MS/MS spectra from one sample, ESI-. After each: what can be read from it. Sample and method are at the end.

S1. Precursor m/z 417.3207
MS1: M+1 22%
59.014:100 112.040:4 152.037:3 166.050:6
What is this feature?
Tentative composition C23H45O6-. A better scan would help confirm this. Confidence 0.88. RT 42 s. Collision energy 30.
Assigned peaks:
- 59.014 C2H3O2-

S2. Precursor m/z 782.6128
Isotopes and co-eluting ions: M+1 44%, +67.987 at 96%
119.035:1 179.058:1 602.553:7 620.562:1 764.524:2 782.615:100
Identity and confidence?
Lipid HexCer 39:2;O3 (C45H85NO9, [M-H]-); chains and positions are not fixed. A better scan would help confirm this. Confidence 0.91. RT 41 s. Collision energy 30.
Assigned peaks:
- 119.035 C4H7O4-
- 602.553 C39H72NO3-
- 620.562 C39H74NO4-
- 782.615 precursor

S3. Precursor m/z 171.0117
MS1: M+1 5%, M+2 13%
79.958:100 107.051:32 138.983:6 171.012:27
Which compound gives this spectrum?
Tentatively p-Toluenesulfonic acid, Cc1ccc(S(=O)(=O)O)cc1 or a related isomer (C7H8O3S, [M-H]-). Confidence 0.53. RT 42 s. Collision energy 30.
Assigned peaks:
- 107.051 C7H7O- (O2S lost)
- 171.012 precursor
Ranked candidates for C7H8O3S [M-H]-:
- p-Toluenesulfonic acid, Cc1ccc(S(=O)(=O)O)cc1, p=49%
- 2-Methylbenzenesulfonic acid, Cc1ccccc1S(=O)(=O)O, p=14%
- Phenylmethanesulfonic acid, O=S(=O)(O)Cc1ccccc1, p=6%
- other, p=31%

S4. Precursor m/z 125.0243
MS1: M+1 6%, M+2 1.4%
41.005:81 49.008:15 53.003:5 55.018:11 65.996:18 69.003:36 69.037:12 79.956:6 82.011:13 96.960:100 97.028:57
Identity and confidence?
Tentative composition C6H5O3-. This ion alone may not settle the call. Some main peaks are unassigned, so the spectrum may be mixed. RT 44 s. Collision energy 30.

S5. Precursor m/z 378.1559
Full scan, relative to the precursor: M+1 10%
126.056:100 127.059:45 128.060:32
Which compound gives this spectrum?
Tentative composition C19H24NO7-. Confidence 0.62. RT 41 s. Collision energy 30.
Assigned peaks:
- 126.056 C6H8NO2-

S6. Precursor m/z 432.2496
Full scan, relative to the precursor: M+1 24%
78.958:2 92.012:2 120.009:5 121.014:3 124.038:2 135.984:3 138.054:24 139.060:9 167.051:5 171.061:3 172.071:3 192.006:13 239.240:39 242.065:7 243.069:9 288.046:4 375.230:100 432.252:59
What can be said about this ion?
Tentative composition C21H39NO6P-. Confidence 0.72. RT 44 s. Collision energy 30.
Assigned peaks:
- 138.054 C7H8NO2-
- 167.051 C12H7O-
- 192.006 C5H7NO5P-
- 239.240 C16H31O-
- 375.230 C19H36O5P- (C2H3NO lost)
- 432.252 precursor
Ranked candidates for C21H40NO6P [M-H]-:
- CCCCCCCCCCCCCCC=COCC(O)COP(=O)(O)OCC#N (in silico), p=14%
- other, p=86%

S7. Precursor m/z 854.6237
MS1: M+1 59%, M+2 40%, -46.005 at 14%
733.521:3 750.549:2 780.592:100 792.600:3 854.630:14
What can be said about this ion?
Tentative composition C48H89NO9P-. Class: Glycerophospholipids. Confidence 0.84. RT 41 s. Collision energy 30.

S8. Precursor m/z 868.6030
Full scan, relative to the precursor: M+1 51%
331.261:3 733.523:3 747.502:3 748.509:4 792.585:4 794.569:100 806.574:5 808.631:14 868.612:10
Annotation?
Tentative composition C48H87NO10P-. Confidence 0.82. RT 41 s. Collision energy 30.

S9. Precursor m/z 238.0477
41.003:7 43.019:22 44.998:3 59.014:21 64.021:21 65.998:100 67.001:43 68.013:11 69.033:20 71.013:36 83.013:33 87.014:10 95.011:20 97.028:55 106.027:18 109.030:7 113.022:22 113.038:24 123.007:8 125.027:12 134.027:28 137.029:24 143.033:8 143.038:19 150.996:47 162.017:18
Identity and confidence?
Mass differences fit C2H8NO4P to 97.028. Fragments with one fitting formula: 71.013 C3H3O2-, 68.013 C3H2NO-, 59.014 C2H3O2-, 43.019 C2H3O-, 41.003 C2HO-. Formula: undetermined. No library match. The spectrum may be mixed. RT 40 s. Collision energy 30.

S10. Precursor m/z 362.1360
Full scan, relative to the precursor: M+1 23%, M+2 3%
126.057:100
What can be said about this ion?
Tentative composition C17H20N3O6-. This ion alone may not settle the call. Confidence 0.71. RT 42 s. Collision energy 30.
Assigned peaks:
- 126.057 C6H8NO2-

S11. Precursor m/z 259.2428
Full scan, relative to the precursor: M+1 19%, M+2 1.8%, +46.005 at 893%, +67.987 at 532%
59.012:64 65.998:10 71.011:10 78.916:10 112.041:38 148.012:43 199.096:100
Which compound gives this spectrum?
Fragments with one fitting formula: 59.012 C2H3O2-. Formula: undetermined. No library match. RT 45 s. Collision energy 30.

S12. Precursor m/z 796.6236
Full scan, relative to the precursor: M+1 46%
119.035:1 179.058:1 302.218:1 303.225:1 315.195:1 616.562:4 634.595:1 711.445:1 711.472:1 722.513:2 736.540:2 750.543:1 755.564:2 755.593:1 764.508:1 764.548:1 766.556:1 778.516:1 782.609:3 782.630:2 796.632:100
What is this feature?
Tentative composition C46H86NO9-. A better scan would help confirm this. RT 41 s. Collision energy 30.

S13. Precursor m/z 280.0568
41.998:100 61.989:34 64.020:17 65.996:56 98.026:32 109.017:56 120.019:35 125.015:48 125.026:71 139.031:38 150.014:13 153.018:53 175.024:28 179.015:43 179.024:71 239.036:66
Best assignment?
Fragments with one fitting formula: 98.026 C4H4NO2-, 64.020 C4H2N-. Formula: undetermined. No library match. The spectrum may be mixed. RT 44 s. Collision energy 30.

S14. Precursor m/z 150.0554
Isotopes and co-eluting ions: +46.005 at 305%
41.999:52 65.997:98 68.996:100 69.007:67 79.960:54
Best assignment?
C8H8NO2-; most likely C8H9NO2 as [M-H]-. No structure assigned. Some main peaks are unassigned, so the spectrum may be mixed. RT 45 s. Collision energy 30.

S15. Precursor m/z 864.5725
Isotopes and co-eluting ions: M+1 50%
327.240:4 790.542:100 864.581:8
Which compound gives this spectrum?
Probably PC 38:6, C46H80NO8P, as [M+CH3COO]-. Confidence 0.83. RT 41 s. Collision energy 30.

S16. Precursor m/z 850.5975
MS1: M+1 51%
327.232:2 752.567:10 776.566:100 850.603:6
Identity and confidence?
Ion formula C48H85NO9P-; adduct and structure open. A better scan would help confirm this. RT 40 s. Collision energy 30.

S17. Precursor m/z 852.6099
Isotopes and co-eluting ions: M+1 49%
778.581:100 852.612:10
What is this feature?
Tentative composition C48H87NO9P-. RT 40 s. Collision energy 30.

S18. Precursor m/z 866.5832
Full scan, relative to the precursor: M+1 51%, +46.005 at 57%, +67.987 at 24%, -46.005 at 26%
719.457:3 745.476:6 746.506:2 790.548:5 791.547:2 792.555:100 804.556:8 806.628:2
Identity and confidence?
Ion formula C48H83NO10P-; adduct and structure open. Class: Glycerophospholipids. What was isolated is the M+2 isotope of that ion. Confidence 0.95. RT 41 s. Collision energy 30.

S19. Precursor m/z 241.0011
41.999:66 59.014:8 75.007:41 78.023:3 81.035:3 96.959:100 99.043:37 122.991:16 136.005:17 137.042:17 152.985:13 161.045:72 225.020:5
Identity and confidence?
Tentative composition C6H9O8S-. This ion alone may not settle the call. The spectrum may be mixed. RT 46 s. Collision energy 30.

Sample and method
Organism listed for the study: Galaxea fascicularis, Clavularia inflata
Acquired on: ABI Sciex 6600 TripleTOF
Study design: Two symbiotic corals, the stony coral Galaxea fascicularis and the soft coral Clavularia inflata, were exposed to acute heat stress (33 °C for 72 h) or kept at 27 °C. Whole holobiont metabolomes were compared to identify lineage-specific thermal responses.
Method: HILIC, negative mode
Time: 72 h
Treatment: control (27 °C)
Material: whole coral holobiont
Sample: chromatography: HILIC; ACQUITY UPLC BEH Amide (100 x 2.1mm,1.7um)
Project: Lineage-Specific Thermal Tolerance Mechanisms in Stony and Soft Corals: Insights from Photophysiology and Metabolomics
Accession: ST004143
